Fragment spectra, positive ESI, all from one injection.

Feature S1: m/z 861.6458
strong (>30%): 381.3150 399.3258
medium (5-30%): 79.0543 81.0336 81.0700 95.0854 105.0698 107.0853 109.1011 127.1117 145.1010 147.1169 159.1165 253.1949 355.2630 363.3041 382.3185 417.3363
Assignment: By mass alone: 159.1165 C12H15+, 147.1169 C11H15+, 145.1010 C11H13+, 109.1011 C8H13+, 107.0853 C8H11+, 105.0698 C8H9+, 95.0854 C7H11+, 81.0700 C6H9+, 81.0336 C5H5O+, 79.0543 C6H7+. Observed at 297 s.

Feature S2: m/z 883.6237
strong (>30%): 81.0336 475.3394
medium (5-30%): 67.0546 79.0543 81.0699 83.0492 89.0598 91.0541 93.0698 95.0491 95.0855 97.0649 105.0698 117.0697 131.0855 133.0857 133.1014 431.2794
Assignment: By mass alone: 131.0855 C10H11+, 117.0697 C9H9+, 105.0698 C8H9+, 97.0649 C6H9O+, 95.0855 C7H11+, 95.0491 C6H7O+, 93.0698 C7H9+, 91.0541 C7H7+, 89.0598 C4H9O2+, 83.0492 C5H7O+, 81.0699 C6H9+, 81.0336 C5H5O+, 79.0543 C6H7+, 67.0546 C5H7+. Observed at 297 s.

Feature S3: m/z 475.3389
strong (>30%): 475.3395 [C27H48NaO5+ (precursor)]
medium (5-30%): 89.0597 133.0858 219.1384 [C14H19O2+] 356.3158 411.1516 429.1617
weak (<5%): 81.0698 [C6H9+] 93.0697 [C7H9+] 95.0855 [C7H11+] 119.0854 [C9H11+] 121.1009 [C9H13+] 131.0854 [C10H11+] 159.1169 [C12H15+] 173.1324 [C13H17+] 183.1167 [C14H15+] 201.1271 [C14H17O+] 430.1625
Assignment: C27H48NaO5+; most likely C27H48O5 as [M+Na]+. No structure assigned. Observed at 298 s.

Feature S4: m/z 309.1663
strong (>30%): 167.1430 [C11H19O+ (C4H7NaO4 lost)] 249.1457 [C13H22NaO3+ (C2H4O2 lost)] 309.1662 [C15H26NaO5+ (precursor)]
medium (5-30%): 81.0699 [C6H9+] 83.0104 [C2H4NaO2+] 109.1011 [C8H13+] 123.1169 [C9H15+ (C6H11NaO5 lost)] 125.0960 [C8H13O+ (C7H13NaO4 lost)] 149.1325 [C11H17+ (C4H9NaO5 lost)] 189.1252 [C11H18NaO+ (C4H8O4 lost)] 286.9317
weak (<5%): 95.0855 [C7H11+] 107.0853 [C8H11+] 168.1465 185.1537 [C11H21O2+ (C4H5NaO3 lost)] 249.1820 250.1483 268.9211
Assignment: Ion formula probably C15H26NaO5+. This scan alone may not settle the call. Observed at 298 s.

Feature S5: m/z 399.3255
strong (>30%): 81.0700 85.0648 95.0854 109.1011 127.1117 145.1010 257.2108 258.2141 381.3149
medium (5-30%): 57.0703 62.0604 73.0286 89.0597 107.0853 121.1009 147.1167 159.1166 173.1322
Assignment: Losses from the precursor: H2O to 381.3149. By mass alone: 173.1322 C13H17+, 159.1166 C12H15+, 147.1167 C11H15+, 145.1010 C11H13+, 121.1009 C9H13+, 109.1011 C8H13+, 107.0853 C8H11+, 95.0854 C7H11+, 89.0597 C4H9O2+, 85.0648 C5H9O+, 81.0700 C6H9+, 73.0286 C3H5O2+, 62.0604 C2H8NO+, 57.0703 C4H9+. Observed at 299 s.

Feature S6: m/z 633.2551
strong (>30%): 299.1381 [C17H19N2O3+]
medium (5-30%): 89.0596 190.0859 [C11H12NO2+] 205.0970 [C11H13N2O2+] 255.1124 [C15H15N2O2+] 271.1432 [C16H19N2O2+] 286.1303 300.1422 301.1176 [C16H17N2O4+] 327.1334 [C18H19N2O4+] 427.1495 [C22H23N2O7+] 429.1651 [C22H25N2O7+] 633.2547 [C33H37N4O9+ (precursor)]
weak (<5%): 133.0858 148.0753 [C9H10NO+] 227.1175 271.1073 [C15H15N2O3+] 283.1072
Assignment: Ion formula probably C33H37N4O9+. Observed at 299 s.

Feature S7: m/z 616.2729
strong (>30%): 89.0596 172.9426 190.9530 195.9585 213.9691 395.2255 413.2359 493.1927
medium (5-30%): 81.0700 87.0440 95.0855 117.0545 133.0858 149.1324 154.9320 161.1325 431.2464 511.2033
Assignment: By mass alone: 161.1325 C12H17+, 149.1324 C11H17+, 117.0545 C5H9O3+, 95.0855 C7H11+, 89.0596 C4H9O2+, 87.0440 C4H7O2+, 81.0700 C6H9+. Observed at 299 s.

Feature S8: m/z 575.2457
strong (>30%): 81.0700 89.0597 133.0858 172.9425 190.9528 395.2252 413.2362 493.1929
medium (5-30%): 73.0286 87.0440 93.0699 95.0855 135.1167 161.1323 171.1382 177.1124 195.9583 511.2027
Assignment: By mass alone: 171.1382 C10H19O2+, 161.1323 C12H17+, 135.1167 C10H15+, 95.0855 C7H11+, 93.0699 C7H9+, 89.0597 C4H9O2+, 87.0440 C4H7O2+, 81.0700 C6H9+, 73.0286 C3H5O2+. Observed at 300 s.

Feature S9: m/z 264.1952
strong (>30%): 121.0647 [C8H9O+ (C8H17NO lost)] 133.0647 [C9H9O+ (C7H17NO lost)] 138.0912 [C8H12NO+ (C8H14O lost)] 224.1246 233.1297
medium (5-30%): 56.9652 57.0703 [C4H9+] 81.0699 [C6H9+ (C10H17NO2 lost)] 93.0699 [C7H9+ (C9H17NO2 lost)] 95.0854 [C7H11+ (C9H15NO2 lost)] 109.1011 [C8H13+ (C8H13NO2 lost)] 199.0642 206.1138 215.1193 217.0745 242.1347 251.1400 264.1953 [C16H26NO2+ (precursor)]
Assignment: [M+H]+ of C16H25NO2, probably N-[2-(4-hydroxyphenyl)ethyl]octanamide, CCCCCCCC(=O)NCCc1ccc(O)cc1. Likely class: Phenols. Observed at 300 s.
Candidates for C16H25NO2 [M+H]+, with the chance of each: N-[2-(4-hydroxyphenyl)ethyl]octanamide, CCCCCCCC(=O)NCCc1ccc(O)cc1 0.75; other 0.25

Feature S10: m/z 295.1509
strong (>30%): 171.1379 [C10H19O2+ (C4H5NaO3 lost)]
medium (5-30%): 57.0702 [C4H9+] 137.0596 [C8H9O2+ (C6H15NaO3 lost)] 172.1412 235.1305 [C12H20NaO3+ (C2H4O2 lost)] 271.1208 295.1512 [C14H24NaO5+ (precursor)]
weak (<5%): 60.0448 67.0545 81.0700 93.0698 95.0855 109.1012 153.1272 253.1453 277.1793 277.2155 289.1318
Assignment: C14H24NaO5+; most likely C14H24O5 as [M+Na]+. No structure assigned. This scan alone may not settle the call. Observed at 300 s.

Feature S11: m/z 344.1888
strong (>30%): 89.0597 240.2320 [C15H30NO+ (C2O3S lost)] 241.2353
medium (5-30%): 57.0703 [C4H9+] 71.0858 [C5H11+] 81.0699 [C6H9+] 95.0854 [C7H11+] 133.0858 155.1429 [C10H19O+ (C7H11NO3S lost)] 177.1121 222.1852 [C14H24NO+ (C3H6O3S lost)] 223.1692 [C14H23O2+ (C3H7NO2S lost)] 239.1463 [C14H23OS+ (C3H7NO3 lost)] 327.2006 344.1887 [C17H30NO4S+ (precursor)]
weak (<5%): 88.0393 109.1011 [C8H13+] 240.1978
Assignment: C17H30NO4S+; most likely C17H29NO4S as [M+H]+. No structure assigned. This scan alone may not settle the call. Observed at 301 s.

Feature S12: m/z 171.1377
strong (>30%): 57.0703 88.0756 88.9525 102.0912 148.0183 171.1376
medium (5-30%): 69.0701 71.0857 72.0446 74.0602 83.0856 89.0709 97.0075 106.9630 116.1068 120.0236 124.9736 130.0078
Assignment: Composition C10H19O2+; not identified further. Much of the strong signal is not assigned to this ion. Observed at 302 s.

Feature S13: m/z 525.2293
strong (>30%): 95.0491 [C6H7O+] 145.1011 [C11H13+] 203.1430 [C14H19O+] 345.1672 [C18H26NaO5+ (C6H12O6 lost)] 405.1875 [C20H30NaO7+ (C4H8O4 lost)] 465.2090 [C22H34NaO9+ (C2H4O2 lost)] 525.2283 [C24H38NaO11+ (precursor)]
medium (5-30%): 105.0697 [C8H9+] 117.0698 [C9H9+] 119.0854 [C9H11+] 122.0270 133.1010 143.0855 [C11H11+] 159.1167 [C12H15+] 161.1324 [C12H17+] 185.1324 [C14H17+] 225.1247 [C14H18NaO+] 285.1455 [C16H22NaO3+]
Assignment: C24H38NaO11+; most likely C24H38O11 as [M+Na]+. No structure assigned. Observed at 302 s.

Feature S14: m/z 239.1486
strong (>30%): 89.0597 [C4H9O2+ (C6H14O4 lost)] 133.0858
medium (5-30%): 56.9652 79.0544 [C6H7+ (C4H16O6 lost)] 81.0700 [C6H9+ (C4H14O6 lost)] 93.0698 [C7H9+ (C3H14O6 lost)] 95.0855 [C7H11+ (C3H12O6 lost)] 105.0698 [C8H9+ (C2H14O6 lost)] 107.0855 [C8H11+ (C2H12O6 lost)] 119.0855 [C9H11+ (CH12O6 lost)] 121.1011 [C9H13+ (CH10O6 lost)] 123.0804 [C8H11O+ (C2H12O5 lost)] 133.1008 135.1167 161.1325 179.1429 220.1300 229.1354
Assignment: Ion formula probably C10H23O6+. Observed at 303 s.
Candidates for C10H22O6 [M+H]+, with the chance of each: pentaethylene glycol, OCCOCCOCCOCCOCCO 0.23; other 0.77

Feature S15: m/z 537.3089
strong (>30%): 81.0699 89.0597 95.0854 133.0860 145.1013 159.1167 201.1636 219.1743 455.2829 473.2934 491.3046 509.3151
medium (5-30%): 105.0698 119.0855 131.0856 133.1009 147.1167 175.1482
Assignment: Losses from the precursor: CO to 509.3151, CH2O2 to 491.3046, CH2O2 + H2O to 473.2934. By mass alone: 159.1167 C12H15+, 147.1167 C11H15+, 145.1013 C11H13+, 131.0856 C10H11+, 119.0855 C9H11+, 105.0698 C8H9+, 95.0854 C7H11+, 89.0597 C4H9O2+, 81.0699 C6H9+. Ranked ion formulas (unconfirmed): C26H49O9S+ 0.17. Observed at 304 s.

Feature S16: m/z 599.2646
strong (>30%): 79.0544 [C6H7+] 81.0700 [C6H9+] 89.0597 [C4H9O2+] 91.0541 [C7H7+] 93.0698 [C7H9+] 95.0855 [C7H11+] 105.0698 [C8H9+] 109.0648 [C7H9O+] 119.0854 [C9H11+] 133.0858 139.0364 [C5H8NaO3+] 199.1484 [C15H19+] 287.1386 539.2463 [C25H40NaO11+ (C2H4O2 lost)] 599.2636 [C27H44NaO13+ (precursor)]
medium (5-30%): 67.0546 [C5H7+] 87.0441 [C4H7O2+] 419.2014 [C21H32NaO7+ (C6H12O6 lost)]
Assignment: Ion formula probably C27H44NaO13+. This ion alone may not settle the call. Observed at 304 s.

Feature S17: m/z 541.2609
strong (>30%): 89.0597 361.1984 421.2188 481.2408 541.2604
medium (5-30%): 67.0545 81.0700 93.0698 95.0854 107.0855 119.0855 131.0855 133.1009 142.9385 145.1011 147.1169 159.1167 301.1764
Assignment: Losses from the precursor: C2H4O2 to 481.2408, C6H12O6 to 361.1984. By mass alone: 159.1167 C12H15+, 147.1169 C11H15+, 145.1011 C11H13+, 131.0855 C10H11+, 119.0855 C9H11+, 107.0855 C8H11+, 95.0854 C7H11+, 93.0698 C7H9+, 89.0597 C4H9O2+, 81.0700 C6H9+, 67.0545 C5H7+. Observed at 305 s.

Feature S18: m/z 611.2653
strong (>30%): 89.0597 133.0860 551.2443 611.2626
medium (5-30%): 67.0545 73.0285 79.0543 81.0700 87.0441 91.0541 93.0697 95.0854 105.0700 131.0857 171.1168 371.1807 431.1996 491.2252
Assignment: Losses from the precursor: C2H4O2 to 551.2443. By mass alone: 171.1168 C13H15+, 131.0857 C10H11+, 105.0700 C8H9+, 95.0854 C7H11+, 93.0697 C7H9+, 91.0541 C7H7+, 89.0597 C4H9O2+, 87.0441 C4H7O2+, 81.0700 C6H9+, 79.0543 C6H7+, 73.0285 C3H5O2+, 67.0545 C5H7+. Ranked ion formulas (unconfirmed): C25H43N2O15+ 0.34. Observed at 305 s.

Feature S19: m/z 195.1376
strong (>30%): 57.0703 [C4H9+ (C8H10O2 lost)] 89.0597 95.0854 [C7H11+ (C5H8O2 lost)] 109.1011 [C8H13+ (C4H6O2 lost)] 111.0803 [C7H11O+ (C5H8O lost)] 139.0753 [C8H11O2+ (C4H8 lost)] 149.1324 [C11H17+ (CH2O2 lost)] 167.1428 [C11H19O+ (CO lost)]
medium (5-30%): 67.0545 [C5H7+ (C7H12O2 lost)] 93.0698 [C7H9+ (C5H10O2 lost)] 107.0853 [C8H11+ (C4H8O2 lost)] 113.9636 123.1167 [C9H15+ (C3H4O2 lost)] 125.0960 [C8H13O+ (C4H6O lost)] 133.0857 135.0437 151.1479 [C11H19+ (CO2 lost)] 195.1348
Assignment: C12H19O2+; most likely C12H18O2 as [M+H]+. No structure assigned. Observed at 306 s.

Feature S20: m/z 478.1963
strong (>30%): 89.0597 95.0855 [C7H11+] 133.0857 297.1226 [C17H17N2O3+ (C9H11NO3 lost)] 391.1456 450.2026 [C25H28N3O5+ (CO lost)] 460.1870 [C26H26N3O5+ (H2O lost)] 478.1977 [C26H28N3O6+ (precursor)]
medium (5-30%): 67.0546 [C5H7+] 81.0700 [C6H9+] 109.1011 [C8H13+] 119.0853 [C9H11+] 121.1012 [C9H13+] 147.1169 [C11H15+] 221.1901 271.1066 [C15H15N2O3+] 403.1465 432.1746
Assignment: Ion formula probably C26H28N3O6+. This scan alone may not settle the call. Observed at 306 s.

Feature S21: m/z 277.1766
strong (>30%): 95.0855 [C7H11+ (C8H15NaO3 lost)] 277.1766 [C15H26NaO3+ (precursor)]
medium (5-30%): 56.9652 57.0703 [C4H9+] 67.0545 [C5H7+] 69.0700 [C5H9+] 81.0700 [C6H9+ (C9H17NaO3 lost)] 83.0605 93.0698 [C7H9+ (C8H17NaO3 lost)] 97.0647 [C6H9O+ (C9H17NaO2 lost)] 107.0857 [C8H11+ (C7H15NaO3 lost)] 109.1012 [C8H13+ (C7H13NaO3 lost)] 121.1012 [C9H13+ (C6H13NaO3 lost)] 160.9734 216.1270 224.1250 225.1323 235.9512
Assignment: C15H26NaO3+; most likely C15H26O3 as [M+Na]+. No structure assigned. This scan alone may not settle the call. Observed at 306 s.
Candidates for C15H26O3 [M+Na]+, with the chance of each: 6-Acetoxydihydrotheaspirane, CC(=O)OC1(C)CCCC(C)(C)C12CCC(C)O2 0.38; other 0.62

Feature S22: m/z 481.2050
strong (>30%): 159.1167 [C12H15+] 421.1808 [C20H30NaO8+ (C2H4O2 lost)] 481.2038 [C22H34NaO10+ (precursor)]
medium (5-30%): 81.0700 [C6H9+] 89.0597 [C4H9O2+] 91.0542 [C7H7+] 93.0698 [C7H9+] 95.0854 [C7H11+] 105.0698 [C8H9+] 119.0853 [C9H11+] 131.0852 [C10H11+] 173.1321 [C13H17+] 183.1169 [C14H15+] 201.1269 [C14H17O+] 219.1377 [C14H19O2+] 241.1195 [C14H18NaO2+] 301.1406 [C16H22NaO4+ (C6H12O6 lost)] 361.1619 [C18H26NaO6+ (C4H8O4 lost)]
Assignment: C22H34NaO10+; most likely C22H34O10 as [M+Na]+. No structure assigned. Observed at 307 s.

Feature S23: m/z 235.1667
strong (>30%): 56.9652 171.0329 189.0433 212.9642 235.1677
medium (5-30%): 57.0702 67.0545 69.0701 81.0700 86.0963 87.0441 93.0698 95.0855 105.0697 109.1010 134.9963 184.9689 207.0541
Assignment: By mass alone: 109.1010 C8H13+, 95.0855 C7H11+, 87.0441 C4H7O2+, 86.0963 C5H12N+, 81.0700 C6H9+, 69.0701 C5H9+, 67.0545 C5H7+, 57.0702 C4H9+. Observed at 307 s.

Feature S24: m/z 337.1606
strong (>30%): 337.1611 [C16H26NaO6+ (precursor)]
medium (5-30%): 67.0546 [C5H7+] 81.0699 [C6H9+] 84.9596 93.0700 [C7H9+] 95.0853 [C7H11+] 107.0489 [C7H7O+] 121.1007 [C9H13+] 135.1168 [C10H15+] 145.1009 [C11H13+ (C5H13NaO6 lost)] 171.1379 [C10H19O2+ (C6H7NaO4 lost)] 177.1271 [C12H17O+ (C4H9NaO5 lost)] 255.1266 273.1359 277.1402 [C14H22NaO4+ (C2H4O2 lost)] 277.1758 314.9256 319.2250
Assignment: C16H26NaO6+; most likely C16H26O6 as [M+Na]+. No structure assigned. This scan alone may not settle the call. Observed at 307 s.

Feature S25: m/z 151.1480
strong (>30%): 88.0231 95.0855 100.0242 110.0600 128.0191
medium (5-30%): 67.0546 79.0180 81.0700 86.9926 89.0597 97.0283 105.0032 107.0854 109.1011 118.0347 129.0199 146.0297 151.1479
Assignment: Composition C11H19+; not identified further. Much of the strong signal is not assigned to this ion. Observed at 307 s.

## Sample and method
Organism: Homo sapiens
MS platform: Q Exactive
Study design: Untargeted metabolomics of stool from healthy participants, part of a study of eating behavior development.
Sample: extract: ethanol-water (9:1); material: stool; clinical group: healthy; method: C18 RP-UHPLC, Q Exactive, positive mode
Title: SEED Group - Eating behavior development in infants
Tags: Metabolomics
